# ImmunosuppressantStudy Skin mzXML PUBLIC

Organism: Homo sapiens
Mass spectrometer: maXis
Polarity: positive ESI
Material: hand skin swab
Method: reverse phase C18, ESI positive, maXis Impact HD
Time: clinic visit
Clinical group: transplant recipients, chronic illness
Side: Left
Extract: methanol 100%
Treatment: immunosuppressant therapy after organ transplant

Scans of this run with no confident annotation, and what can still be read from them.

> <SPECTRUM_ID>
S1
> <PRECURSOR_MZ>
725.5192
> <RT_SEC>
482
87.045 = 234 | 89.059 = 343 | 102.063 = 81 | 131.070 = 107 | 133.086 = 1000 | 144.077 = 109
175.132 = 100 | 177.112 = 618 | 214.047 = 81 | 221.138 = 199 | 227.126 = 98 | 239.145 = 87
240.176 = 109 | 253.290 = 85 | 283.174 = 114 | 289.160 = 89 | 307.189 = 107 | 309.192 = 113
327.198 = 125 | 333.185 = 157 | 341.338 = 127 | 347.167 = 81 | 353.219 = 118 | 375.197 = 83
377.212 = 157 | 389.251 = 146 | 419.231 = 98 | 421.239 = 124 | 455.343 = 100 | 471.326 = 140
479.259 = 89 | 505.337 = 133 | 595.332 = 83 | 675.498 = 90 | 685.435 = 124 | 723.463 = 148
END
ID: Low-mass fragments fit 89.059 C4H9O2+, 87.045 C4H7O2+. Often a marker: 89.059 (polyethylene glycol unit); isomers are possible. No confident formula. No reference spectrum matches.

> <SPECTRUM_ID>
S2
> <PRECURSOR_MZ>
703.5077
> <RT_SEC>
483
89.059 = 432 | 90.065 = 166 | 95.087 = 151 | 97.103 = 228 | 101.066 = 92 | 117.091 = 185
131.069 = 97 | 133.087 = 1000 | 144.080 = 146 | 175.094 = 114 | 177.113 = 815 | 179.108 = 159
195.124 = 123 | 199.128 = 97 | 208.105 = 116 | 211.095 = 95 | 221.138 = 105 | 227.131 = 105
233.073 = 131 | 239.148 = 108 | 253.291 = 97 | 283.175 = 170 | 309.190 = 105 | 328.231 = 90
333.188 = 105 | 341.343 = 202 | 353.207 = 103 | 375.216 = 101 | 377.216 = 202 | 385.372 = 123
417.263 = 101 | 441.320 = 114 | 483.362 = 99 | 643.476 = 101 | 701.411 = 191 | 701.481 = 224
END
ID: Low-mass fragments fit 133.087 C6H13O3+, 89.059 C4H9O2+. Often a marker: 133.087 (polyethylene glycol unit), 89.059 (polyethylene glycol unit); isomers are possible. No confident formula. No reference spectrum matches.

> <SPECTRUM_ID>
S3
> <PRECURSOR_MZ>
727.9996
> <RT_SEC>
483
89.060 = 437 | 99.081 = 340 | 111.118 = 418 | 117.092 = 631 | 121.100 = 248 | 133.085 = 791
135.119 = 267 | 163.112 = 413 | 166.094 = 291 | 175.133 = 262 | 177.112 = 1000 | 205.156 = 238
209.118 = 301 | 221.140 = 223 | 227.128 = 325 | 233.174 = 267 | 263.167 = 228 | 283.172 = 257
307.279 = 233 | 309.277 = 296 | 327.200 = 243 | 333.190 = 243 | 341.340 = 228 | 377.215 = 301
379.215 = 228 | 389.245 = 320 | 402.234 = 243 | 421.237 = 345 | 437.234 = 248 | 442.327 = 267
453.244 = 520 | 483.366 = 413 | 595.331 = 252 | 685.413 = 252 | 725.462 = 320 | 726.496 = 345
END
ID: Low-mass fragments fit 163.112 C11H15O+, 117.092 C6H13O2+, 111.118 C8H15+, 99.081 C6H11O+, 89.060 C4H9O2+. Often a marker: 89.060 (polyethylene glycol unit); isomers are possible. No confident formula. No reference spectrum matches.

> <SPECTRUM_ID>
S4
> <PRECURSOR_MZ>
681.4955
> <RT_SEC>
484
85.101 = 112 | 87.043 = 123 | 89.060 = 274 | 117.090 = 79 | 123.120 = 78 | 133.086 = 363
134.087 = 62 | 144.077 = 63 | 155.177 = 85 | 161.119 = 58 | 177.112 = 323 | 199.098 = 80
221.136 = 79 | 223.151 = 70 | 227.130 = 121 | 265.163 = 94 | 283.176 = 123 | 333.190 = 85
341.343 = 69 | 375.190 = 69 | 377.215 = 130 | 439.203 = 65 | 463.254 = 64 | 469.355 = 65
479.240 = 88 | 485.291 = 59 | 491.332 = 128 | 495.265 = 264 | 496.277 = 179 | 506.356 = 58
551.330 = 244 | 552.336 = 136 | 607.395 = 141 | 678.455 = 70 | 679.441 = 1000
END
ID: Low-mass fragments fit 89.060 C4H9O2+, 87.043 C4H7O2+, 85.101 C6H13+. Often a marker: 89.060 (polyethylene glycol unit); isomers are possible. No confident formula. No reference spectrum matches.

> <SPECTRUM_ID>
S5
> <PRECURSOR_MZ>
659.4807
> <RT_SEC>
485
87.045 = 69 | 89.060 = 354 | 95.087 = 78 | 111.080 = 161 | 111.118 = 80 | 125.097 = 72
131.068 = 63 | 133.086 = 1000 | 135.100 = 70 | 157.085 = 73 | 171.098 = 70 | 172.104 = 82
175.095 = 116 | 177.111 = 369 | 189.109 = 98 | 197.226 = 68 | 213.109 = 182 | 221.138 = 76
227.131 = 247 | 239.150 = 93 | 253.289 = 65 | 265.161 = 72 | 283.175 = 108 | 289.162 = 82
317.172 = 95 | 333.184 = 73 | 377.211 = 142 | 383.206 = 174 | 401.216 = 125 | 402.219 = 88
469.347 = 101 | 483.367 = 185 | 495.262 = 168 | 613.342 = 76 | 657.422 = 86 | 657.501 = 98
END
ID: Low-mass fragments fit 125.097 C8H13O+, 111.118 C8H15+, 89.060 C4H9O2+, 87.045 C4H7O2+. Often a marker: 89.060 (polyethylene glycol unit); isomers are possible. No confident formula. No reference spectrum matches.

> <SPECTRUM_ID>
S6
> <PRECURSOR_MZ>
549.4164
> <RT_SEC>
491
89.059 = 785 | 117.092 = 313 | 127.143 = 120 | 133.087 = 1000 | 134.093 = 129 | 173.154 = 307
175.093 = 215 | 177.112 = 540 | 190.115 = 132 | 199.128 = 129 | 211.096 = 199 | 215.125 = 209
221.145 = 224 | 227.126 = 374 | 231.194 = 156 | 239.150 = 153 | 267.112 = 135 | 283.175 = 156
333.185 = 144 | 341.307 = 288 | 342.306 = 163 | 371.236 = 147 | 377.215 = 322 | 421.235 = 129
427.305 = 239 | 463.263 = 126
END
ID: Best ion formula, uncertain: C33H57O6+. This scan alone may not settle the call.
Fragment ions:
- m/z 427.305 C24H43O6+
- m/z 341.307 C21H41O3+
- m/z 239.150 C10H23O6+
- m/z 231.194 C13H27O3+
- m/z 211.096 C11H15O4+
- m/z 173.154 C10H21O2+
- m/z 117.092 C6H13O2+

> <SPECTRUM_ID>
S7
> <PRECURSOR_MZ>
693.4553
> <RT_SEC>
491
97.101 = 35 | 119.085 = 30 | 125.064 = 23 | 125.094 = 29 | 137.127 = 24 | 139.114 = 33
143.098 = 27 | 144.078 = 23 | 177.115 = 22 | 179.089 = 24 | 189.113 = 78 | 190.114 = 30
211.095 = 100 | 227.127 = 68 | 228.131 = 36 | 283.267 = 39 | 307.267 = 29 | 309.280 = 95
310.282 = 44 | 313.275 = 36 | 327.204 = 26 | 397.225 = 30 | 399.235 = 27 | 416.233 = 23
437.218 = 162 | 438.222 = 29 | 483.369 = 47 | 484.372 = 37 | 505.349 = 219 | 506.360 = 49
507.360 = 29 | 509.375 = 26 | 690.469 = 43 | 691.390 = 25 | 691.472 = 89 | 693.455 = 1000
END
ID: Best ion formula, uncertain: C37H66NaO10+.
Fragment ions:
- m/z 693.455 C37H66NaO10+ (precursor)
- m/z 483.369 C28H51O6+
- m/z 437.218 C21H34NaO8+
- m/z 399.235 C19H36NaO7+
- m/z 397.225 C21H33O7+
- m/z 313.275 C19H37O3+
- m/z 309.280 C20H37O2+
- m/z 227.127 C12H19O4+
- m/z 211.095 C9H16NaO4+
- m/z 189.113 C9H17O4+
- m/z 125.094 C6H14NaO+
- m/z 119.085 C9H11+
- m/z 97.101 C7H13+

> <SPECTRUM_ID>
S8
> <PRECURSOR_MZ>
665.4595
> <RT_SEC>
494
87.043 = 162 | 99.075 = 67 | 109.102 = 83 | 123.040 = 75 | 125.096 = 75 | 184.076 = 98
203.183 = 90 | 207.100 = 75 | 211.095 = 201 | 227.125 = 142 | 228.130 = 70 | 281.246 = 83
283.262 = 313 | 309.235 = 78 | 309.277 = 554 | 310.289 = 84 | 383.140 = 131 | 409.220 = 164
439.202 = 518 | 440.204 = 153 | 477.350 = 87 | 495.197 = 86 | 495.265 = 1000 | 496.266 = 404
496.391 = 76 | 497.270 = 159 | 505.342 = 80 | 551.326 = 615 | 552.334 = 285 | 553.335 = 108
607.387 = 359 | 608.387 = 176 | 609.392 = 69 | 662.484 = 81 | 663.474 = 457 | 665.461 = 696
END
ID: Ion formula C36H66NaO9+; adduct and structure open. This scan alone may not settle the call.

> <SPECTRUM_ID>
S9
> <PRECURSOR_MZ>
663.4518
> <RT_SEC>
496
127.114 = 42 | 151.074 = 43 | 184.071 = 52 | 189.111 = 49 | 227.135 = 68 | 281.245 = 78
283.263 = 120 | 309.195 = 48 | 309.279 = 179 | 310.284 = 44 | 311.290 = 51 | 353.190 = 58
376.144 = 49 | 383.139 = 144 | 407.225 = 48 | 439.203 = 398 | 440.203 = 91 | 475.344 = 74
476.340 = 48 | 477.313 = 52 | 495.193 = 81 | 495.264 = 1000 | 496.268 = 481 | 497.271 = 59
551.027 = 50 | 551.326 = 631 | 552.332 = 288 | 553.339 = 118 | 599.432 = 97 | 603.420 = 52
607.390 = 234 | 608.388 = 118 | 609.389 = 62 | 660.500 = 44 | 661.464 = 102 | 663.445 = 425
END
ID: Likely Tris(2,4-di-tert-butylphenyl)phosphate, CC(C)(C)c1ccc(OP(=O)(Oc2ccc(C(C)(C)C)cc2C(C)(C)C)Oc2ccc(C(C)(C)C)cc2C(C)(C)C)c(C(C)(C)C)c1 (C42H63O4P, [M+H]+). Likely class: Organic phosphoric acids and derivatives.
Possible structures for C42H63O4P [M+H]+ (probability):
- 0.80 Tris(2,4-di-tert-butylphenyl)phosphate, CC(C)(C)c1ccc(OP(=O)(Oc2ccc(C(C)(C)C)cc2C(C)(C)C)Oc2ccc(C(C)(C)C)cc2C(C)(C)C)c(C(C)(C)C)c1
- 0.20 none of these
Fragment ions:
- m/z 607.390 C38H56O4P+ (C4H8 lost)
- m/z 551.326 C34H48O4P+
- m/z 495.264 C30H40O4P+
- m/z 477.313 C28H46O4P+
- m/z 439.203 C26H32O4P+
- m/z 383.139 C22H24O4P+
- m/z 353.190 C26H25O+

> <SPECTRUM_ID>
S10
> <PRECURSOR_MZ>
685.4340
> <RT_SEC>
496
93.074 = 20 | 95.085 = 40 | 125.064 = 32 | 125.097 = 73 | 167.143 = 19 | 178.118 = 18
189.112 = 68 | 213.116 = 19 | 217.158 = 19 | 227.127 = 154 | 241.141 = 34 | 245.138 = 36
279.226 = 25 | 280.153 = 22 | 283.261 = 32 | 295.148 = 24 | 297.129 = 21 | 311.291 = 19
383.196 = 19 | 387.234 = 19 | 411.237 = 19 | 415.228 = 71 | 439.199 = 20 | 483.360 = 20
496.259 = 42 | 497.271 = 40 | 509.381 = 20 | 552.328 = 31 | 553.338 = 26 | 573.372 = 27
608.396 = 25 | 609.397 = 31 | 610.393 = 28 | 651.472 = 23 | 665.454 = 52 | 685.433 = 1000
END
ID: Ion formula C42H63NaO4P+; adduct and structure open. This ion alone may not settle the call.

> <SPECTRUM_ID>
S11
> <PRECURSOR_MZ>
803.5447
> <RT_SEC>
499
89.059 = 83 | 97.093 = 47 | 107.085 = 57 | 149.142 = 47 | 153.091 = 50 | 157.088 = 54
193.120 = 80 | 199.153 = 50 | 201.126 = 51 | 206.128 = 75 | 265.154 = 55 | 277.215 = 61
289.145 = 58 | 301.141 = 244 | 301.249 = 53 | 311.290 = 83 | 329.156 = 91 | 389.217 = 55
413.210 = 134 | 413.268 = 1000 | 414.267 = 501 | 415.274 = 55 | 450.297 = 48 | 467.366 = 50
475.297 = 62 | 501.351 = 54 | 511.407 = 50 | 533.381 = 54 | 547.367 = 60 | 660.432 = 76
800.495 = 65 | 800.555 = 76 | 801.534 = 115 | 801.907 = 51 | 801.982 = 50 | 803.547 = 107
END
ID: Best ion formula, uncertain: C48H76NaO8+.
Fragment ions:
- m/z 803.547 C48H76NaO8+ (precursor)
- m/z 389.217 C19H33O8+
- m/z 329.156 C14H26NaO7+
- m/z 301.249 C19H34NaO+
- m/z 301.141 C16H22NaO4+
- m/z 289.145 C17H21O4+
- m/z 193.120 C10H18NaO2+
- m/z 153.091 C9H13O2+
- m/z 107.085 C8H11+

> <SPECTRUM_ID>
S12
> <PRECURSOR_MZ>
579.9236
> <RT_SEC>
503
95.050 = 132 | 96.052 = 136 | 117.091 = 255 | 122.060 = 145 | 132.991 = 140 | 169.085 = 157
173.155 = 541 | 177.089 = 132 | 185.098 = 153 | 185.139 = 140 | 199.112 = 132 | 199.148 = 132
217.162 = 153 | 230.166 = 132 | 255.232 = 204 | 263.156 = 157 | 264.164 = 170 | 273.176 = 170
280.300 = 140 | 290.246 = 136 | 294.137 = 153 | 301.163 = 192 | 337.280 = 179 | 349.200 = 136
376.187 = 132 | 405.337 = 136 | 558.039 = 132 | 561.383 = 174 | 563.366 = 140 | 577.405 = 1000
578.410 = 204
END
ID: Low-mass fragments fit 117.091 C6H13O2+, 95.050 C6H7O+. No confident formula. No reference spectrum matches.

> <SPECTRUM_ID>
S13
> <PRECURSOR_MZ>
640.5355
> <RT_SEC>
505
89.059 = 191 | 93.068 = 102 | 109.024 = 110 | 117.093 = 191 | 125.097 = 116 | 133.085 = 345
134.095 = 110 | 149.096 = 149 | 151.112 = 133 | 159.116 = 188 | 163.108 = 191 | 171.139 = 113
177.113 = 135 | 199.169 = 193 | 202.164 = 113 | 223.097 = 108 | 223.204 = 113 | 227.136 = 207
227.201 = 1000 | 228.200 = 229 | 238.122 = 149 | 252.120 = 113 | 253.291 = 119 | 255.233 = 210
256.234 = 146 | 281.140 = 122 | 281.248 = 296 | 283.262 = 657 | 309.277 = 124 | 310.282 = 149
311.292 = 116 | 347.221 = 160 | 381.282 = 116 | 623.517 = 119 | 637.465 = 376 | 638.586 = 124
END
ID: Best ion formula, uncertain: C34H74NO9+.

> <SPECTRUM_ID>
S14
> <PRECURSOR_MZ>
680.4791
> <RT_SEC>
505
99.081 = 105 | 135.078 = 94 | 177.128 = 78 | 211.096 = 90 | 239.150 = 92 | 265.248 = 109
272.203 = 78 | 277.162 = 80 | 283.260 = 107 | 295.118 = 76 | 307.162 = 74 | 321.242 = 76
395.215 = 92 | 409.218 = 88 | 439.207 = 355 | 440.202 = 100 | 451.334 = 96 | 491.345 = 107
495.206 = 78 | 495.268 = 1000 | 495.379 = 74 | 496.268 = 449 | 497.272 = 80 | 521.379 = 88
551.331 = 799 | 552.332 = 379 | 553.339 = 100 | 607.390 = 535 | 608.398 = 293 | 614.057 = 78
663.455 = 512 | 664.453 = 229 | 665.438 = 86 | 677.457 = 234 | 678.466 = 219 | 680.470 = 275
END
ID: Best ion formula, uncertain: C42H67NO4P+.
Fragment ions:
- m/z 664.453 C41H63NO4P+ (CH4 lost)
- m/z 663.455 C42H64O4P+ (NH3 lost)
- m/z 608.398 C38H57O4P+•
- m/z 607.390 C38H56O4P+ (C4H11N lost)
- m/z 551.331 C34H48O4P+
- m/z 495.268 C30H40O4P+
- m/z 451.334 C27H48O3P+
- m/z 272.203 C18H26NO+
- m/z 177.128 C12H17O+
- m/z 99.081 C6H11O+

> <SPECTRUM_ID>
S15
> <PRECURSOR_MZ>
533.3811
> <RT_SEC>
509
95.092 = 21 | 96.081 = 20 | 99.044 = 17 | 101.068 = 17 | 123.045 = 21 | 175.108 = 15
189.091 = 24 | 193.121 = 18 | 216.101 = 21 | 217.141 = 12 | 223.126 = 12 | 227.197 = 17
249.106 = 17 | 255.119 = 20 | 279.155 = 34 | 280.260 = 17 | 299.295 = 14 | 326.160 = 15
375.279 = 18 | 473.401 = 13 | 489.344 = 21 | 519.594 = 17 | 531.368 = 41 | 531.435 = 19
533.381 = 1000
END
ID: Best ion formula, uncertain: C30H54NaO6+. This ion alone may not settle the call.

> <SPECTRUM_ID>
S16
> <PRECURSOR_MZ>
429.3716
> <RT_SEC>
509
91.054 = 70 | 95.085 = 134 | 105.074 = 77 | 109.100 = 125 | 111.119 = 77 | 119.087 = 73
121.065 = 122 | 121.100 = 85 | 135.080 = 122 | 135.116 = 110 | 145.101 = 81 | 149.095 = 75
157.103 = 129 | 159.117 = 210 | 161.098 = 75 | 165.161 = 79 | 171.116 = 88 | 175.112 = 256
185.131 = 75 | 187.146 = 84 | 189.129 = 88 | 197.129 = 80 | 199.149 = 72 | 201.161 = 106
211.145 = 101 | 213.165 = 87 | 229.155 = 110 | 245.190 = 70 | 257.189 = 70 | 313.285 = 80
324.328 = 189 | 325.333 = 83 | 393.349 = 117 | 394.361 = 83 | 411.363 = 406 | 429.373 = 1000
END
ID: Ion formula C29H49O2+; adduct and structure open. This scan alone may not settle the call.
Fragment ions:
- m/z 429.373 C29H49O2+ (precursor)
- m/z 411.363 C29H47O+ (H2O lost)
- m/z 394.361 C29H46+•
- m/z 393.349 C29H45+ (2 H2O lost)
- m/z 257.189 C18H25O+
- m/z 245.190 C17H25O+
- m/z 199.149 C15H19+
- m/z 175.112 C12H15O+
- m/z 171.116 C13H15+
- m/z 159.117 C12H15+
- m/z 149.095 C10H13O+
- m/z 145.101 C11H13+
- m/z 135.080 C9H11O+
- m/z 121.065 C8H9O+
- m/z 95.085 C7H11+
- m/z 91.054 C7H7+
